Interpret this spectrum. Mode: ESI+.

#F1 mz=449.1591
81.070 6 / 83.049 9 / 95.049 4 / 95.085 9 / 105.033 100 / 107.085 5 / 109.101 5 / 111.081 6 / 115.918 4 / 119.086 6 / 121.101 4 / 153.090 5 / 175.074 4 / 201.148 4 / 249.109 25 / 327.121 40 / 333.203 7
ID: Ion formula probably C26H25O7+. Estimated probability 0.51. Elutes at 353 s.
Peak formulas, by exact mass: m/z 81.070 C6H9+ | m/z 83.049 C5H7O+ | m/z 95.049 C6H7O+ | m/z 95.085 C7H11+ | m/z 105.033 C7H5O+ | m/z 107.085 C8H11+ | m/z 109.101 C8H13+ | m/z 111.081 C7H11O+ | m/z 119.086 C9H11+ | m/z 121.101 C9H13+ | m/z 327.121 C19H19O5+

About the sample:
Species named by the depositors: Homo sapiens
Acquired on: Q Exactive
Sample: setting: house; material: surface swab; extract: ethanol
Project: Homechem LCMS data
Accession: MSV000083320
